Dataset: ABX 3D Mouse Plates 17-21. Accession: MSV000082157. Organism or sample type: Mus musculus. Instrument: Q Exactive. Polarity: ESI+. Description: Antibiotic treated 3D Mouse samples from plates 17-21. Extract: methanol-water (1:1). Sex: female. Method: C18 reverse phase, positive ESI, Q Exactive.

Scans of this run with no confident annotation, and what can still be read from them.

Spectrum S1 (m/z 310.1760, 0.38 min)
TOP [>50%] at m/z 213.1236 [C10H17N2O3+], 70.0655 [C4H8N+].
HIGH [20-50%] at m/z 310.1763 [C15H24N3O4+ precursor], 116.0708 [C5H10NO2+].
MID [5-20%] at m/z 126.0549 [C6H8NO2+], 98.0600 [C5H8NO+], 195.1128 [C10H15N2O2+].
LOW [<5%] at m/z 84.0811, 214.1282, 128.0700, 225.1232, 167.1188.
-> Likely Pro-Pro-Pro, O=C(O)C1CCCN1C(=O)C1CCCN1C(=O)C1CCCN1 or a close isomer (C15H23N3O4, [M+H]+). Class: Polypeptides.
Candidates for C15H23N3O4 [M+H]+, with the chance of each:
  Pro-Pro-Pro, O=C(O)C1CCCN1C(=O)C1CCCN1C(=O)C1CCCN1: 0.79
  not listed: 0.21

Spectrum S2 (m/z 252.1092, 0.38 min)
TOP [>50%] at m/z 136.0618 [C5H6N5+].
HIGH [20-50%] at m/z 187.9169, 172.9525.
MID [5-20%] at m/z 154.9412, 205.9276, 117.0548 [C5H9O3+], 136.9306, 229.9284.
LOW [<5%] at m/z 104.1070, 185.9015, 252.1099 [C10H14N5O3+ precursor], 210.9324, 190.9636, 72.0809, 170.9135, 99.0438, 203.9146, 137.0463, 92.0126, 54.9347, 66.9836.
-> Tentatively Deoxyadenosine, Nc1ncnc2c1ncn2C1CC(O)C(CO)O1 or a related isomer (C10H13N5O3, [M+H]+).
Candidates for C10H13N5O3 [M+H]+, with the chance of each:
  Deoxyadenosine, Nc1ncnc2c1ncn2C1CC(O)C(CO)O1: 0.27
  not listed: 0.73

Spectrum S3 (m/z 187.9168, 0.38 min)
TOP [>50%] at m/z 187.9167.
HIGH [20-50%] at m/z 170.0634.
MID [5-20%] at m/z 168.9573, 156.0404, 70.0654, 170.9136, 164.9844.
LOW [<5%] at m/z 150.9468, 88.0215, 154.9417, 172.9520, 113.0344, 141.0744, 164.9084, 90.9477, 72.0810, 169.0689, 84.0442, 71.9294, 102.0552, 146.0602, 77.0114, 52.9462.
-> Unassigned.

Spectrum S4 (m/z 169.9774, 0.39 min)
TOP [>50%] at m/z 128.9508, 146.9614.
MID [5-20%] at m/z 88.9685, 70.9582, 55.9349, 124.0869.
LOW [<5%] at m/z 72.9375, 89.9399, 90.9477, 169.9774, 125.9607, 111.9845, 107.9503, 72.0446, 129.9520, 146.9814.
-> Reads as inorganic or metal-containing ion.

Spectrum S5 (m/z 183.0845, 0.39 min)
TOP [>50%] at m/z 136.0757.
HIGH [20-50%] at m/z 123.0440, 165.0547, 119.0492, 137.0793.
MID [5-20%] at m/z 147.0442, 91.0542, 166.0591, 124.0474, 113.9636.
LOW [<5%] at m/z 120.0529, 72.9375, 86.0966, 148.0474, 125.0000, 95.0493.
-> [M+H]+ of C9H11NO3, probably Tyrosine, NC(Cc1ccc(O)cc1)C(=O)O. Class: Carboxylic acids and derivatives. What was isolated is the M+1 isotope of that ion.

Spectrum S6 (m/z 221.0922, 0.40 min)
TOP [>50%] at m/z 175.0866 [C10H11N2O+].
HIGH [20-50%] at m/z 158.0600 [C10H8NO+], 130.0650 [C9H8N+].
MID [5-20%] at m/z 221.0933 [C11H13N2O3+ precursor], 157.0763 [C10H9N2+], 132.0446 [C8H6NO+], 193.0034.
LOW [<5%] at m/z 197.9521, 84.9598, 186.0554, 176.0900, 202.9409.
-> [M+H]+ of C11H12N2O3; best candidate, uncertain: Oxindolylalanine, NC(CC1C(=O)Nc2ccccc21)C(=O)O. Class: Indoles and derivatives.
Candidates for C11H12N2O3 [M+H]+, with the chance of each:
  Oxindolylalanine, NC(CC1C(=O)Nc2ccccc21)C(=O)O: 0.64
  O=C(O)C1CC2c3ccccc3NOC2N1: 0.04
  2-(3-amino-2-oxo-3,4-dihydro-1H-quinolin-4-yl)acetic acid, NC1C(=O)Nc2ccccc2C1CC(=O)O: 0.04
  O=C(O)C1CC2(O)c3ccccc3NC2N1: 0.03
  not listed: 0.25

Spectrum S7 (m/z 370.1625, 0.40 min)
TOP [>50%] at m/z 184.0733 [C5H15NO4P+].
HIGH [20-50%] at m/z 104.1070 [C5H14NO+].
MID [5-20%] at m/z 86.0965 [C5H12N+], 136.0620, 124.9999 [C2H6O4P+].
LOW [<5%] at m/z 90.9766, 258.1098 [C8H21NO6P+], 190.7760, 99.1036.
-> A weak lead: LPC 6:1;O, C14H28NO8P, [M+H]+.

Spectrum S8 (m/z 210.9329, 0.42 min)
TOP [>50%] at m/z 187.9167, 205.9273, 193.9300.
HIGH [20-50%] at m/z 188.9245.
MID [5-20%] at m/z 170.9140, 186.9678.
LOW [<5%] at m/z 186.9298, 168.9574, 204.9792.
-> Reads as inorganic or metal-containing ion.
